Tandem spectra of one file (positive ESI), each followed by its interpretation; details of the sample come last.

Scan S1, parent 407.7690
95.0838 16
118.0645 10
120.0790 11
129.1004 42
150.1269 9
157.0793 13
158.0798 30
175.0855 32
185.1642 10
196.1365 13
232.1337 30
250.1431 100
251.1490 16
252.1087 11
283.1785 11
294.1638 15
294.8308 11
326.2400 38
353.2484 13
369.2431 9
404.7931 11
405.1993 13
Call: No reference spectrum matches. No confident formula. Fragments with one fitting formula: 150.1269 C10H16N+, 118.0645 C8H8N+. Observed at 7.1 min.

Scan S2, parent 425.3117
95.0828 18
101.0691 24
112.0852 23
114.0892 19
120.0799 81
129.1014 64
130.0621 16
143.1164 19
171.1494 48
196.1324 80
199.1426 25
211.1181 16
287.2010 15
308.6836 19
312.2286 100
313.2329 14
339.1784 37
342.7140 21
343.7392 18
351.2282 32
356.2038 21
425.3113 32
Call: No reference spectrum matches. Tentative formulas, best first: C27H41N2O2+ 0.10. Fragments with one fitting formula: 171.1494 C9H19N2O+, 101.0691 C4H9N2O+. Observed at 7.2 min.

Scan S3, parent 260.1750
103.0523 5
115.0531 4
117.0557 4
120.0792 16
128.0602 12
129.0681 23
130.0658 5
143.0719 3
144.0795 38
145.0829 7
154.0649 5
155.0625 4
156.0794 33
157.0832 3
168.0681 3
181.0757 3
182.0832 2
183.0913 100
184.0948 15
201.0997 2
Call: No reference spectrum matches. Tentative formulas, best first: C15H22N3O+ 0.35. Observed at 7.2 min.

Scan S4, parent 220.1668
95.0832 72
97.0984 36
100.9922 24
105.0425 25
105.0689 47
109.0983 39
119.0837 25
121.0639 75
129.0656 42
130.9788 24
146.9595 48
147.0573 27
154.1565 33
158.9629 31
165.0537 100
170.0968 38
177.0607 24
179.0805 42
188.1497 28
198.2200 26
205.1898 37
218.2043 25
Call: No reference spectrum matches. No confident formula. Fragments with one fitting formula: 154.1565 C10H20N+, 97.0984 C7H13+. Observed at 7.3 min.

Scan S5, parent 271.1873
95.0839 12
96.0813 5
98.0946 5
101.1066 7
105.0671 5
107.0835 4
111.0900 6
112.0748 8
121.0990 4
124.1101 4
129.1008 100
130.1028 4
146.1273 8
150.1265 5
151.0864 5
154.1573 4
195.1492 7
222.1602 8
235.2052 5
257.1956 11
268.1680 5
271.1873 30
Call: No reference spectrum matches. No confident formula. Fragments with one fitting formula: 146.1273 C6H16N3O+, 101.1066 C5H13N2+, 96.0813 C6H10N+. Observed at 7.5 min.

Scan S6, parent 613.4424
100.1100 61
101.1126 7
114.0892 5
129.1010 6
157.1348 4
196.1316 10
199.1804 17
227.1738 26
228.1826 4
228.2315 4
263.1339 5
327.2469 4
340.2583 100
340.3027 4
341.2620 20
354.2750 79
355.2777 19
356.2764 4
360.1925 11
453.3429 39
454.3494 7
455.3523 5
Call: Ion C34H57N6O4+, likely [M+H]+ of C34H56N6O4; structure open. Class: Carboxylic acids and derivatives. A better scan would help confirm this. Observed at 7.6 min.
Peak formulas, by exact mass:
100.1100 C6H14N+
114.0892 C6H12NO+
196.1316 C11H18NO2+
199.1804 C11H23N2O+
227.1738 C12H23N2O2+
263.1339 C14H19N2O3+
360.1925 C19H26N3O4+
454.3494 C27H44N5O+
Structure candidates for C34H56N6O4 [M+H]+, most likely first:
CC(C)C(NC(=O)C(C(C)C)N(C)C)C(=O)N(C)C(C(=O)N(C)C(C(=O)NCCc1c[nH]c2ccccc12)C(C)C)C(C)C (in silico): 12%
not listed: 88%

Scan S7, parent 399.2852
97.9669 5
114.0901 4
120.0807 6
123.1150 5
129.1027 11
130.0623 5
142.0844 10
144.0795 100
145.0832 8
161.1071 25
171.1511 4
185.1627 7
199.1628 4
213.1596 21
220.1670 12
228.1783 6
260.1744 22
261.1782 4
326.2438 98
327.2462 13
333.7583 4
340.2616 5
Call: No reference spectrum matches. Tentative formulas, best first: C21H39N2O5+ 0.12. Observed at 7.6 min.

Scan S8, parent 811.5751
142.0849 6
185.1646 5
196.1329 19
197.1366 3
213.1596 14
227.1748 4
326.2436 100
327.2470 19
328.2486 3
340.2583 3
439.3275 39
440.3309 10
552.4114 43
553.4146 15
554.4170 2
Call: [M+H]+ of C44H74N8O6; a weak lead is CNC(C(=O)NC(C(=O)N(C)C(C(=O)N(C)C(C(=O)N(C)C(C(=O)NC(C(=O)NCCc1c[nH]c2ccccc12)C(C)C)C(C)C)C(C)C)C(C)C)C(C)C)C(C)C or something close to it. Observed at 7.9 min.
Peak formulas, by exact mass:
142.0849 C7H12NO2+
185.1646 C10H21N2O+
196.1329 C11H18NO2+
Structure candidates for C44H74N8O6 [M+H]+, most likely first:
CNC(C(=O)NC(C(=O)N(C)C(C(=O)N(C)C(C(=O)N(C)C(C(=O)NC(C(=O)NCCc1c[nH]c2ccccc12)C(C)C)C(C)C)C(C)C)C(C)C)C(C)C)C(C)C: 35%
not listed: 65%

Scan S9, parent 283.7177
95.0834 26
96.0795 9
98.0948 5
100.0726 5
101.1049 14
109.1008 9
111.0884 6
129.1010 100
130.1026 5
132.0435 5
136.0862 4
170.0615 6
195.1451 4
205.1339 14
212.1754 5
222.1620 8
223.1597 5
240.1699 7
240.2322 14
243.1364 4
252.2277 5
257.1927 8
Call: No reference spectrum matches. No confident formula. Observed at 8.3 min.

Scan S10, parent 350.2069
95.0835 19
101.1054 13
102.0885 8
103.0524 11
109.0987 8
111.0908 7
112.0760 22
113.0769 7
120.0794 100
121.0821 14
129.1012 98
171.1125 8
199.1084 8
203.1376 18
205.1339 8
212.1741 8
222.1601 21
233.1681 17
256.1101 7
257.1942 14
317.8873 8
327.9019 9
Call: Tentative composition C18H28N3O4+. Observed at 8.5 min.
Peak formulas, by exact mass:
95.0835 C7H11+
101.1054 C5H13N2+
102.0885 C5H12NO+
103.0524 C8H7+
109.0987 C8H13+
111.0908 C6H11N2+
112.0760 C6H10NO+
120.0794 C8H10N+
171.1125 C8H15N2O2+
203.1376 C9H19N2O3+
205.1339 C12H17N2O+
212.1741 C11H22N3O+

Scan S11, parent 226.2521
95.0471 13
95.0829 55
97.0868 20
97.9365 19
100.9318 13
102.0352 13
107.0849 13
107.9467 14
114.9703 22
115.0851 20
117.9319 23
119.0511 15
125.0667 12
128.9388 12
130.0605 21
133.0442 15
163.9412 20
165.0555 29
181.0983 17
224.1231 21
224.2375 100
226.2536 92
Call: Tentative composition C15H32N+. Much of the strong signal is not assigned to this ion. Observed at 8.5 min.

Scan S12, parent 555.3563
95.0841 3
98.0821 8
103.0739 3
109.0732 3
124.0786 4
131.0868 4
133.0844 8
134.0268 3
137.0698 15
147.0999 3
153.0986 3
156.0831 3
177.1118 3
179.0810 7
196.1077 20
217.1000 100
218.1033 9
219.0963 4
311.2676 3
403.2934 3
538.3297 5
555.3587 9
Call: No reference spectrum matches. Tentative formulas, best first: C28H51N4O5S+ 0.37. Observed at 9.4 min.

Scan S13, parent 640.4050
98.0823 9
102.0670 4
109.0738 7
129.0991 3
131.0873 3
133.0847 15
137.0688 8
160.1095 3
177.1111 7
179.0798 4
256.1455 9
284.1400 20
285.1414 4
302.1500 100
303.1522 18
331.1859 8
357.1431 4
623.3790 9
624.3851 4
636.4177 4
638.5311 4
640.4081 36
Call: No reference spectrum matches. No confident formula. Observed at 9.6 min.

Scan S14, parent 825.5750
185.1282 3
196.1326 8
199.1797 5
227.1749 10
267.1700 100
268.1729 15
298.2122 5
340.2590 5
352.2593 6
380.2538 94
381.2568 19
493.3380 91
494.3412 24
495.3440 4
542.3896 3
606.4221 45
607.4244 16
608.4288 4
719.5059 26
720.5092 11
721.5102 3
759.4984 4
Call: Ion C41H77N8O9+, likely [M+NH4]+ of C41H73N7O9; structure open. Observed at 9.7 min.
Peak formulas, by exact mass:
196.1326 C11H18NO2+
199.1797 C11H23N2O+
759.4984 C39H67N8O7+

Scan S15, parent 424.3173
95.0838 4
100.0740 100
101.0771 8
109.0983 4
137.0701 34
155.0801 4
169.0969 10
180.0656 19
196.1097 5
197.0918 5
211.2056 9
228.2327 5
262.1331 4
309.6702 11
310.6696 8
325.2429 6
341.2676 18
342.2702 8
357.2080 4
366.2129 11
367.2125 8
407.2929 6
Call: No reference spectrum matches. Tentative formulas, best first: C23H42N3O4+ 0.34. Observed at 10.2 min.

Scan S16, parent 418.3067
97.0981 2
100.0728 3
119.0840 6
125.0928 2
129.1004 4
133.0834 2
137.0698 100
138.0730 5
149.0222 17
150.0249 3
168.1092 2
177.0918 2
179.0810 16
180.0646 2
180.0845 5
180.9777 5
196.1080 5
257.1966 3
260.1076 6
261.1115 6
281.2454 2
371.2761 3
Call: Tentative composition C22H41N3NaO3+. Another ion of the same compound would help confirm this. Observed at 10.3 min.
Peak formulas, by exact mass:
119.0840 C9H11+
137.0698 C7H9N2O+
149.0222 C8H5O3+

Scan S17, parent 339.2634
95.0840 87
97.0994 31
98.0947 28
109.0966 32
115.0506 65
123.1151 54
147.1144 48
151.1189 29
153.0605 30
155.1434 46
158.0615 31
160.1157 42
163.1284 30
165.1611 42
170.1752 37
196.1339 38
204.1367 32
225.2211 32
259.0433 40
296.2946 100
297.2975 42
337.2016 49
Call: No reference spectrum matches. No confident formula. Fragments with one fitting formula: 155.1434 C10H19O+, 98.0947 C6H12N+, 97.0994 C7H13+. Observed at 10.7 min.

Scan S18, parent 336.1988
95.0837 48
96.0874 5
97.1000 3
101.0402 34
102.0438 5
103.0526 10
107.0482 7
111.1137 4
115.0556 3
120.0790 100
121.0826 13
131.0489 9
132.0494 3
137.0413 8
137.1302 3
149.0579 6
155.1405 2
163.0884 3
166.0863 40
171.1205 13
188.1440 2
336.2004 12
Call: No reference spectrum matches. Tentative formulas, best first: C19H30NO2S+ 0.34. Observed at 11.0 min.

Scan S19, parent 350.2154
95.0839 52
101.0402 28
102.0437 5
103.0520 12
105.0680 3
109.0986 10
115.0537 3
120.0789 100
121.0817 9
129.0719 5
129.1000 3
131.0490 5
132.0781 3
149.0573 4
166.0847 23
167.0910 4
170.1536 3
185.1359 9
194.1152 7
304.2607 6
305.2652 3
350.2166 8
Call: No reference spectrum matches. Tentative formulas, best first: C20H32NO2S+ 0.23. Observed at 11.4 min.

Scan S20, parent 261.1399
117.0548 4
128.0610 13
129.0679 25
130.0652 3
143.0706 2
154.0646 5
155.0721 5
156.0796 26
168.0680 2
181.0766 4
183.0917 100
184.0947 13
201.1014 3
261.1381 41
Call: [M+H]+ of C18H16N2; a weak lead is 2,5-dibenzylpyrazine, c1ccc(Cc2cnc(Cc3ccccc3)cn2)cc1 or something close to it. Observed at 14.2 min.
Peak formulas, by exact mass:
129.0679 C10H9+
154.0646 C11H8N+
156.0796 C11H10N+
183.0917 C12H11N2+
261.1381 C18H17N2+ (precursor)
Structure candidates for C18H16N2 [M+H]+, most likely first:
2,5-dibenzylpyrazine, c1ccc(Cc2cnc(Cc3ccccc3)cn2)cc1: 19%
4,6-dibenzylpyrimidine, c1ccc(Cc2cc(Cc3ccccc3)ncn2)cc1: 4%
not listed: 77%

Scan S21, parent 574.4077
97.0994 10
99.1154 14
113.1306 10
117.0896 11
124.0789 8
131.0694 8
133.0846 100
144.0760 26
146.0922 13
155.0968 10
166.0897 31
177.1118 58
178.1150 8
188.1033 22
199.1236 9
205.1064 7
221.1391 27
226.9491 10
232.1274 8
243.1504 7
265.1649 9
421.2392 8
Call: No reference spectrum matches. No confident formula. Fragments with one fitting formula: 113.1306 C8H17+, 99.1154 C7H15+, 97.0994 C7H13+. Observed at 14.4 min.

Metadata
Organism or sample type: Xenorhabdus
Instrument: impact
Preparation in this study: Bacterial culture extracts analysed by UPLC-HRMS on a Bruker impact QTOF instrument.
Title: Xenorhabdus Photorhabdus GoetheUni
